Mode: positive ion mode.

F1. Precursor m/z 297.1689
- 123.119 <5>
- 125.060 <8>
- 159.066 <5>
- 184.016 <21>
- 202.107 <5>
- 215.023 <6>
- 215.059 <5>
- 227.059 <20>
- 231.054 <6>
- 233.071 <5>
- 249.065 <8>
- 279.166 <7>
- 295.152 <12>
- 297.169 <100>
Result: Ion formula probably C16H25O5+. This spectrum alone may not be enough to confirm it. tR 182 s.

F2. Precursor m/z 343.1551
- 97.066 <4> [C6H9O+]
- 105.034 <100> [C7H5O+]
- 106.038 <8>
- 109.065 <4>
- 114.064 <4>
- 163.076 <91> [C10H11O2+]
- 164.079 <8>
- 181.050 <25> [C9H9O4+]
- 182.053 <5>
- 201.095 <4>
- 217.077 <11>
- 235.084 <11>
- 323.194 <5>
- 341.194 <20>
Result: [M+H]+ of C20H22O5; probably Di(propylene glycol) dibenzoate, CC(COCC(C)OC(=O)c1ccccc1)OC(=O)c1ccccc1 or a near isomer. tR 183 s.
Chance of each structure for C20H22O5 [M+H]+: 0.44 Di(propylene glycol) dibenzoate, CC(COCC(C)OC(=O)c1ccccc1)OC(=O)c1ccccc1; 0.14 2-(2-benzoyloxypropoxy)propyl benzoate, CC(COC(=O)c1ccccc1)OCC(C)OC(=O)c1ccccc1; 0.11 3-(3-benzoyloxypropoxy)propyl benzoate, O=C(OCCCOCCCOC(=O)c1ccccc1)c1ccccc1; 0.05 3-(2-benzoyloxypropoxy)propyl benzoate, CC(COCCCOC(=O)c1ccccc1)OC(=O)c1ccccc1; 0.26 not listed

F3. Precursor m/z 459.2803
- 87.044 <8> [C4H7O2+]
- 89.060 <91> [C4H9O2+ from *CCOCCO]
- 131.071 <4> [C6H11O3+]
- 133.086 <100> [C6H13O3+ from *CCOCCOCCO]
- 134.085 <3>
- 177.111 <20> [C8H17O4+ from *CCOCCOCCOCCO]
- 178.116 <4>
- 181.051 <4>
- 221.141 <4>
- 227.129 <3>
- 235.090 <3>
- 253.107 <3>
- 253.142 <4>
- 457.214 <4>
Result: [M+H]+ of C20H42O11, probably decaethylene glycol, OCCOCCOCCOCCOCCOCCOCCOCCOCCOCCO. tR 186 s.
Chance of each structure for C20H42O11 [M+H]+: 0.89 decaethylene glycol, OCCOCCOCCOCCOCCOCCOCCOCCOCCOCCO; 0.11 not listed

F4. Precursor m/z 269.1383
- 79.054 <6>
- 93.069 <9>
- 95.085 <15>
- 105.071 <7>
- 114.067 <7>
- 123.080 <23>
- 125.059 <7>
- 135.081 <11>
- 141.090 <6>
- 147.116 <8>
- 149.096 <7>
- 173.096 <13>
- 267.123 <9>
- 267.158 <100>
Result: Ion formula probably C14H21O5+. Much of the strong signal is not assigned to this ion. tR 191 s.

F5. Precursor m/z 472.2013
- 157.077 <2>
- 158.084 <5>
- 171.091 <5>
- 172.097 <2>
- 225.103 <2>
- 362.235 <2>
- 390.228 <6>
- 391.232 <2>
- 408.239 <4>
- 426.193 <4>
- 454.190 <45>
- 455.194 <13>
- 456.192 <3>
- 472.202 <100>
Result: Precursor loses H2O to 454.190. Fragments with one fitting formula: 171.091 C11H11N2+. tR 194 s.

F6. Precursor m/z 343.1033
- 97.027 <3>
- 105.034 <17> [C7H5O+]
- 123.044 <2>
- 140.048 <11> [C7H8O3+•]
- 153.055 <6> [C8H9O3+]
- 155.070 <3>
- 163.075 <14> [C10H11O2+]
- 164.079 <2>
- 171.066 <4>
- 181.050 <100> [C9H9O4+]
- 182.053 <8>
- 199.060 <2>
- 249.112 <2>
- 341.197 <5>
Result: [M+H-H2O]+ of C15H20O10; a weak lead is COc1cc(C(=O)OCC2OC(O)C(O)C(O)C2O)cc(OC)c1O or something close to it. tR 197 s.
Chance of each structure: 0.54 COc1cc(C(=O)OCC2OC(O)C(O)C(O)C2O)cc(OC)c1O as [M+H-H2O]+; 0.09 Benzoic acid + 1O, 2MeO, O-Hex, COc1cc(C(=O)OC2OC(CO)C(O)C(O)C2O)cc(OC)c1O as [M+H-H2O]+; 0.03 COc1cc2cc(OC)c1OC1OC(COC2=O)C(O)C(O)C1O as [M+H]+; 0.34 not listed

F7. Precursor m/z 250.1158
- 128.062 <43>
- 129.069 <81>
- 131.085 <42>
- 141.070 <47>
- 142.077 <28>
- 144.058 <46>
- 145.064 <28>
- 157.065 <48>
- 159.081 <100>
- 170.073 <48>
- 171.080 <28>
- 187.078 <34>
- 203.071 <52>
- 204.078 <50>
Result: Composition C14H17O4+; not identified further. What was isolated is the M+1 isotope of that ion. tR 197 s.

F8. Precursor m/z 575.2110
- 167.070 <7> [C9H11O3+]
- 181.050 <7> [C9H9O4+]
- 199.182 <4>
- 233.080 <4> [C13H13O4+]
- 249.111 <16>
- 250.116 <5>
- 265.142 <3>
- 337.105 <8> [C18H18NaO5+]
- 365.137 <4> [C20H22NaO5+]
- 387.147 <6>
- 495.153 <6> [C23H27O12+ loss of C4H9Na]
- 571.316 <4>
- 572.321 <23>
- 575.209 <100> [C27H36NaO12+ precursor]
Result: Composition C27H36NaO12+; not identified further. tR 198 s.

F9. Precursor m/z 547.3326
- 89.060 <100> [C4H9O2+ from *CCOCCO]
- 133.086 <98> [C6H13O3+ from *CCOCCOCCO]
- 151.039 <9> [C8H7O3+]
- 177.113 <31> [C8H17O4+ from *CCOCCOCCOCCO]
- 181.049 <12> [C9H9O4+]
- 249.114 <14>
- 265.141 <7>
- 267.159 <14> [C15H23O4+]
- 285.132 <8> [C14H21O6+]
- 293.136 <8>
- 307.153 <30>
- 319.111 <13>
- 337.107 <34>
- 338.112 <10>
Result: [M+H]+ of C24H50O13, probably dodecaethylene glycol, OCCOCCOCCOCCOCCOCCOCCOCCOCCOCCOCCOCCO. Likely class: Organooxygen compounds. tR 199 s.
Chance of each structure for C24H50O13 [M+H]+: 0.75 dodecaethylene glycol, OCCOCCOCCOCCOCCOCCOCCOCCOCCOCCOCCOCCO; 0.25 not listed

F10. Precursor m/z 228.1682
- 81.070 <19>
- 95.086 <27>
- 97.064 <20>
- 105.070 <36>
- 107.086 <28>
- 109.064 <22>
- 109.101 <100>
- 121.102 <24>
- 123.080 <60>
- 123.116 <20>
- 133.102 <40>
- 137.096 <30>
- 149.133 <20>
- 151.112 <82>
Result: Ion C13H23O3+, likely [M+H]+ of C13H22O3; structure open. What was isolated is the M+1 isotope of that ion. tR 201 s.

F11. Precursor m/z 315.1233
- 105.034 <32> [C7H5O+]
- 106.037 <3>
- 149.060 <100> [C9H9O2+]
- 150.063 <9>
- 161.063 <3>
- 163.030 <3>
- 174.073 <2>
- 183.079 <2>
- 196.086 <3>
- 207.055 <5>
- 233.070 <3>
- 251.081 <6>
- 277.096 <3>
- 293.145 <4>
Result: [M+H]+ of C18H18O5; a weak lead is Diethylene glycol dibenzoate, O=C(OCCOCCOC(=O)c1ccccc1)c1ccccc1 or something close to it. A better scan would help confirm this. tR 202 s.
Chance of each structure for C18H18O5 [M+H]+: 0.32 Diethylene glycol dibenzoate, O=C(OCCOCCOC(=O)c1ccccc1)c1ccccc1; 0.04 COc1ccc2c(c1)OC1c3cc(OC)c(OC)cc3OCC21; 0.64 not listed

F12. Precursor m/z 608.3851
- 87.044 <5> [C4H7O2+]
- 89.060 <63> [C4H9O2+ from *CCOCCO]
- 131.070 <5> [C6H11O3+]
- 133.086 <100> [C6H13O3+ from *CCOCCOCCO]
- 134.089 <6>
- 175.097 <6> [C8H15O4+]
- 177.113 <38> [C8H17O4+ from *CCOCCOCCOCCO]
- 221.139 <7> [C10H21O5+ from *CCOCCOCCOCCOCCO]
- 267.157 <52>
- 268.159 <8>
- 365.138 <7>
- 591.361 <19> [C26H55O14+ loss of NH3]
- 592.361 <5>
- 608.386 <6> [C26H58NO14+ precursor]
Result: [M+NH4]+ of C26H54O14, probably HO-PEG13-OH, OCCOCCOCCOCCOCCOCCOCCOCCOCCOCCOCCOCCOCCO. Likely class: Organooxygen compounds. tR 203 s.
Chance of each structure for C26H54O14 [M+NH4]+: 0.72 HO-PEG13-OH, OCCOCCOCCOCCOCCOCCOCCOCCOCCOCCOCCOCCOCCO; 0.28 not listed

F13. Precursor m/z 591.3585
- 87.043 <12>
- 89.060 <91> [C4H9O2+ from *CCOCCO]
- 133.086 <100> [C6H13O3+ from *CCOCCOCCO]
- 134.089 <8>
- 177.113 <27> [C8H17O4+ from *CCOCCOCCOCCO]
- 221.141 <7>
- 267.157 <41>
- 301.130 <8> [C14H21O7+]
- 321.170 <7> [C18H25O5+]
- 337.104 <6>
- 346.117 <7>
- 347.148 <6>
- 349.160 <9>
- 351.181 <10>
Result: [M+H]+ of C26H54O14, probably HO-PEG13-OH, OCCOCCOCCOCCOCCOCCOCCOCCOCCOCCOCCOCCOCCO. tR 204 s.
Chance of each structure for C26H54O14 [M+H]+: 0.75 HO-PEG13-OH, OCCOCCOCCOCCOCCOCCOCCOCCOCCOCCOCCOCCOCCO; 0.25 not listed

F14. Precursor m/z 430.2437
- 81.069 <3>
- 84.080 <3>
- 99.044 <5> [C5H7O2+]
- 102.092 <7> [C5H12NO+]
- 115.039 <13> [C5H7O3+ from *C(=O)CCC(=O)OC]
- 123.116 <17> [C9H15+]
- 159.066 <34> [C7H11O4+ from *CCOC(=O)CCC(=O)OC]
- 160.072 <3>
- 176.091 <4>
- 216.124 <100> [C10H18NO4+]
- 217.126 <9>
- 242.140 <5> [C12H20NO4+]
- 319.106 <3>
- 430.244 <11> [C21H36NO8+ precursor]
Result: [M+H]+ of C21H35NO8, probably COC(=O)CCC(=O)OCCN1C(C)(C)CC(OC(=O)CCC(=O)OC)CC1(C)C. tR 205 s.
Chance of each structure for C21H35NO8 [M+H]+: 0.78 COC(=O)CCC(=O)OCCN1C(C)(C)CC(OC(=O)CCC(=O)OC)CC1(C)C; 0.22 not listed

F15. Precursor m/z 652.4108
- 89.060 <48> [C4H9O2+]
- 131.070 <4> [C6H11O3+]
- 133.086 <76> [C6H13O3+]
- 177.112 <29> [C8H17O4+]
- 221.139 <7> [C10H21O5+]
- 307.153 <10> [C17H23O5+]
- 337.105 <100>
- 338.109 <19>
- 339.116 <4>
- 351.180 <5> [C19H27O6+]
- 353.193 <6>
- 635.383 <13> [C28H59O15+ loss of NH3]
- 636.392 <4>
- 652.411 <7> [C28H62NO15+ precursor]
Result: Composition C28H62NO15+; not identified further. Likely class: Organooxygen compounds. tR 208 s.

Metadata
Source: Homo sapiens
MS platform: maXis
Preparation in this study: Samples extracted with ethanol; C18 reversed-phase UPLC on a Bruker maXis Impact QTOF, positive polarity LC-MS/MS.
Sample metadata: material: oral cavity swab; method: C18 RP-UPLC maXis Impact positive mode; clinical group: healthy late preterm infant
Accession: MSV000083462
